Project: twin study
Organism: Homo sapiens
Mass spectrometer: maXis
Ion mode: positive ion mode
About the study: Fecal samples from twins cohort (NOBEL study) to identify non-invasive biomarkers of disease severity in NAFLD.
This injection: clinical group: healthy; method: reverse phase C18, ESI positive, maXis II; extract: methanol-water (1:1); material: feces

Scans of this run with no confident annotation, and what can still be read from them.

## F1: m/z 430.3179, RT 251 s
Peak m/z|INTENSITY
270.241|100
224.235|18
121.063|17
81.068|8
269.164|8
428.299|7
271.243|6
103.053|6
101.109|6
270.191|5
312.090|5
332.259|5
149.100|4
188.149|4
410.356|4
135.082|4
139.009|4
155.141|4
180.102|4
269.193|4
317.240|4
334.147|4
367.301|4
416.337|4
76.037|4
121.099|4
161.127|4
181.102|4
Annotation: Tentative composition C23H44NO6+. Another ion of the same compound would help confirm this.
Peaks:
- 103.053 C8H7+
- 121.063 C8H9O+
- 180.102 C10H14NO2+
- 224.235 C15H30N+
- 270.241 C16H32NO2+ loss of C7H12O4
- 332.259 C21H34NO2+ loss of C2H10O4

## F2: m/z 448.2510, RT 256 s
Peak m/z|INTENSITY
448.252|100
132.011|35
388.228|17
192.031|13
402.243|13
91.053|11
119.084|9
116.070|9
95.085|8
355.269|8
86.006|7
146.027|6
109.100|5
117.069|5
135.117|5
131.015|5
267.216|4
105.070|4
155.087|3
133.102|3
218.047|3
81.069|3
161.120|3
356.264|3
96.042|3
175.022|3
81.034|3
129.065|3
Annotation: Precursor loses CH2O2 to 402.243, C2H4O2 to 388.228. Tentative formulas, best first: C25H38NO4S+ 0.64. Top candidate: [M+H]+ of C25H37NO4S. Assuming C25H38NO4S+: peaks explained: 402.243 C24H36NO2S+, 388.228 C23H34NO2S+, 218.047 C8H12NO4S+, 192.031 C6H10NO4S+, 146.027 C5H8NO2S+, 135.117 C10H15+, 132.011 C4H6NO2S+, 131.015 C5H7O2S+, 119.084 C9H11+, 117.069 C9H9+, 116.070 C5H10NO2+, 109.100 C8H13+, 105.070 C8H9+, 95.085 C7H11+, 91.053 C7H7+, 86.006 C3H4NS+, 81.069 C6H9+, 81.034 C5H5O+. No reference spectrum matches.

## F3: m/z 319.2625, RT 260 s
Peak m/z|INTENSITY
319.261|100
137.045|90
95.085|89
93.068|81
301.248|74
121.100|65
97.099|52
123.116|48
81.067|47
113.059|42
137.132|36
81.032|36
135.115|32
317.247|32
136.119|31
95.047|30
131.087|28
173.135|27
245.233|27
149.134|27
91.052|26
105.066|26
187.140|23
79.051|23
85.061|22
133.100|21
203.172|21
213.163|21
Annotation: Composition C21H35O2+; not identified further.

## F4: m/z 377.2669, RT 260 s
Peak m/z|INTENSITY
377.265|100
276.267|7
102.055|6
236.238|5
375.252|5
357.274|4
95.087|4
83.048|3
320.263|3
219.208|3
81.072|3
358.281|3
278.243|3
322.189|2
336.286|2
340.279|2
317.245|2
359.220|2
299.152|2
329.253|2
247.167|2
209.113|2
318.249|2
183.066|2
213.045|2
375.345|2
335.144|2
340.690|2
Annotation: Tentative composition C23H37O4+. A better scan would help confirm this.

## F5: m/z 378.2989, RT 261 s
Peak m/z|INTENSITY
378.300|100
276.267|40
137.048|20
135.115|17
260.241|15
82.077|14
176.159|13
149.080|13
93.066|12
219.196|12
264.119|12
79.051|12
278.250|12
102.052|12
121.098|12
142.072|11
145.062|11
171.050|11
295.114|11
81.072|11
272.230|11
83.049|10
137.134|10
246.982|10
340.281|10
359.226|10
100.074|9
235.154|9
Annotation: Tentative composition C23H40NO3+.

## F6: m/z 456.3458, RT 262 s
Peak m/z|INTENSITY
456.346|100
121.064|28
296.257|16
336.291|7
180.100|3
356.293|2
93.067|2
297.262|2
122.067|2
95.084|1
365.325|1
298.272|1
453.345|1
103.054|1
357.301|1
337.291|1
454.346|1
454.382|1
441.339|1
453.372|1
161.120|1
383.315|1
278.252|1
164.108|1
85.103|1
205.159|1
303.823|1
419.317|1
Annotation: Tentative composition C29H46NO3+. A better scan would help confirm this.
Peaks:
- 95.084 C7H11+
- 103.054 C8H7+
- 121.064 C8H9O+
- 180.100 C10H14NO2+
- 296.257 C18H34NO2+ loss of C11H12O
- 298.272 C18H36NO2+ loss of C11H10O
- 356.293 C24H38NO+ loss of C5H8O2
- 456.346 precursor

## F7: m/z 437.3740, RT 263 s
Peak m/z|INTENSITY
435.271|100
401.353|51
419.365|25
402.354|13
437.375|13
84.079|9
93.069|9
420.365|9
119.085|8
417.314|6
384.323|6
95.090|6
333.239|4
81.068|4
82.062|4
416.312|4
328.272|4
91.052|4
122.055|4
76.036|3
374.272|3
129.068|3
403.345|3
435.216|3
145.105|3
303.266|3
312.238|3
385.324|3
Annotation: Precursor loses 2 H2O to 401.353. By mass alone: 119.085 C9H11+, 93.069 C7H9+. No formula scored well. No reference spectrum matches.

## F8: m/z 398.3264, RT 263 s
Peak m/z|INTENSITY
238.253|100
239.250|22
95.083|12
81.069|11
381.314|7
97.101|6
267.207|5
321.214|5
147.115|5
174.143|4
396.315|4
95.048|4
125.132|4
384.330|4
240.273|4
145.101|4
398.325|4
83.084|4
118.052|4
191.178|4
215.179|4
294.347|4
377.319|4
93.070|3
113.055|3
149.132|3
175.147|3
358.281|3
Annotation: Tentative composition C23H44NO4+.
Peaks:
- 81.069 C6H9+
- 95.048 C6H7O+
- 97.101 C7H13+
- 125.132 C9H17+
- 238.253 C16H32N+ loss of C7H12O4
- 398.325 precursor

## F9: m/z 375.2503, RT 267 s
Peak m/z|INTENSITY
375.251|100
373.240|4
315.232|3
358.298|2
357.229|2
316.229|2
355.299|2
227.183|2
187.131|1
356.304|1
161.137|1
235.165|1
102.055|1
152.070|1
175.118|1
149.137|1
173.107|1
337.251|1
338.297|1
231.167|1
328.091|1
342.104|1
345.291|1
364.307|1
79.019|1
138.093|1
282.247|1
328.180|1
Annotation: Tentative composition C21H36NaO4+. Another ion of the same compound would help confirm this.

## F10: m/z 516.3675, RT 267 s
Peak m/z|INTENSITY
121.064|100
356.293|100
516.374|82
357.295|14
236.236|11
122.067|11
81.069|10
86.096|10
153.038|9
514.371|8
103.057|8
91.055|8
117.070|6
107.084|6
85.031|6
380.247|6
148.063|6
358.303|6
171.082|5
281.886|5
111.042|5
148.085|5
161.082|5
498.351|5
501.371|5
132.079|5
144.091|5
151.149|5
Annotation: By mass alone: 117.070 C9H9+, 91.055 C7H7+, 86.096 C5H12N+, 81.069 C6H9+. No formula scored well. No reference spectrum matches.

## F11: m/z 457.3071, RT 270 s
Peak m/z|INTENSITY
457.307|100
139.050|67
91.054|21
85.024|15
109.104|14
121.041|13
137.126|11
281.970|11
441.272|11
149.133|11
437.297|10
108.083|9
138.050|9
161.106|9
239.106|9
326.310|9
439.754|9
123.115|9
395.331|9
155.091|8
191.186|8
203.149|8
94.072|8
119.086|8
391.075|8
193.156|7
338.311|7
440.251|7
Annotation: By mass alone: 119.086 C9H11+, 91.054 C7H7+. Commonly read as 91.054 (benzyl or tropylium), though other structures fit. No formula scored well. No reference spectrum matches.

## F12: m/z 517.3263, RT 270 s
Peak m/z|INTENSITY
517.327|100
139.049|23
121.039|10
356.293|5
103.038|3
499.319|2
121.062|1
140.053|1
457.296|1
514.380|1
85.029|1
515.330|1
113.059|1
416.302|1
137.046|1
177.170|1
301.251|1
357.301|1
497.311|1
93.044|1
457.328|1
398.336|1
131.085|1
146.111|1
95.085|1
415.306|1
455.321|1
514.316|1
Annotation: By mass alone: 139.049 C6H7N2O2+, 103.038 C4H7O3+. No formula scored well. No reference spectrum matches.

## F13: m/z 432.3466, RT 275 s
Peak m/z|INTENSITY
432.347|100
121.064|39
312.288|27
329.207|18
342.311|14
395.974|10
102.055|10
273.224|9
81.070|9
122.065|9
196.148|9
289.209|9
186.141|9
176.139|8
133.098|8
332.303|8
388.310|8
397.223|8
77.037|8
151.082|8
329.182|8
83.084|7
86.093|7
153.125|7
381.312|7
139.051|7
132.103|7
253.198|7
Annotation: Tentative composition C27H46NO3+.

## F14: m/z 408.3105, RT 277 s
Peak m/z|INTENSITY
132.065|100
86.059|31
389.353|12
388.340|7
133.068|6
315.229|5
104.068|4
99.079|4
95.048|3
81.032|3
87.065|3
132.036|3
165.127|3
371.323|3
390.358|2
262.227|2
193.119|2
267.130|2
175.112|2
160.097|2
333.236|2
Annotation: Likely formula C24H41NO4 ([M+H]+, ion C24H42NO4+).
Peaks:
- 86.059 C4H8NO+
- 132.065 C5H10NO3+
- 315.229 C21H31O2+ loss of C3H11NO2

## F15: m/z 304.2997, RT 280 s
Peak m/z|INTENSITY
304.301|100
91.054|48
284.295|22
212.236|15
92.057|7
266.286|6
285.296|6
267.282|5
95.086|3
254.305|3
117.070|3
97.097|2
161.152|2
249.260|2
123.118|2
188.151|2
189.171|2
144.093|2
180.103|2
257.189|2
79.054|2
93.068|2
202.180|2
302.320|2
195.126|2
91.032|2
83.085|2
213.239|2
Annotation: By mass alone: 95.086 C7H11+, 91.054 C7H7+. Commonly read as 91.054 (benzyl or tropylium), though other structures fit. No formula scored well. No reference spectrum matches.

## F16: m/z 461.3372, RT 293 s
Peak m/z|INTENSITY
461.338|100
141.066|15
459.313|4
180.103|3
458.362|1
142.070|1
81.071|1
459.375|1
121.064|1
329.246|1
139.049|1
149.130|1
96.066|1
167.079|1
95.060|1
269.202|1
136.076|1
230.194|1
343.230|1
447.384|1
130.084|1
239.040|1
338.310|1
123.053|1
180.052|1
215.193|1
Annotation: Tentative composition C27H45N2O4+. A better scan would help confirm this.
Chance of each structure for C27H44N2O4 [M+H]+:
- CCCCCCCCC=CCCCCCCCC(=O)OCC1COC(C)(c2cnccn2)O1: 0.14
- CCCCCCCCC=CCCCCCCCC(=O)OC1COC(C)(c2cnccn2)OC1: 0.11
- other: 0.75
Peaks:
- 121.064 C8H9O+
- 139.049 C6H7N2O2+
- 141.066 C6H9N2O2+
- 329.246 C22H33O2+ loss of C5H12N2O2
- 461.338 precursor

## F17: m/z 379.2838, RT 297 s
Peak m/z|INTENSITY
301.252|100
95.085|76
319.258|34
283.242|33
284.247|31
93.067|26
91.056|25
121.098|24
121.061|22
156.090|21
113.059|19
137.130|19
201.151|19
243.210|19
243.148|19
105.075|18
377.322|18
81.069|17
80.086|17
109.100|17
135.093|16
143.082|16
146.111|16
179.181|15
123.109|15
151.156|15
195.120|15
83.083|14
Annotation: Composition C23H39O4+; not identified further. Some main peaks are unassigned, so the spectrum may be mixed.

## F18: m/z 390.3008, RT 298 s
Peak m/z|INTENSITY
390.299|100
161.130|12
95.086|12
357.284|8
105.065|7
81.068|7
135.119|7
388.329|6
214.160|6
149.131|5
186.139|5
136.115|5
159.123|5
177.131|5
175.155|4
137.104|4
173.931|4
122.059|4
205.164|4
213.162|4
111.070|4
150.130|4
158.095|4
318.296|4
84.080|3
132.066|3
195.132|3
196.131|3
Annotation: Tentative composition C24H40NO3+. A better scan would help confirm this.

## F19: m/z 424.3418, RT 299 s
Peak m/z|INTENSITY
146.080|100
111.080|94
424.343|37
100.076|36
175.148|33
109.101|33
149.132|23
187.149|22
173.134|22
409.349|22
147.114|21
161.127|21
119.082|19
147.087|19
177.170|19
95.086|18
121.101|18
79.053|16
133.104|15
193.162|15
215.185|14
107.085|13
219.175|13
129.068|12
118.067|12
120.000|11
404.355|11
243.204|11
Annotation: Tentative composition C25H46NO4+.
Peaks:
- 79.053 C6H7+
- 95.086 C7H11+
- 100.076 C5H10NO+
- 107.085 C8H11+
- 109.101 C8H13+
- 111.080 C7H11O+
- 121.101 C9H13+
- 129.068 C10H9+
- 146.080 C6H12NO3+
- 149.132 C11H17+
- 175.148 C13H19+
- 424.343 precursor
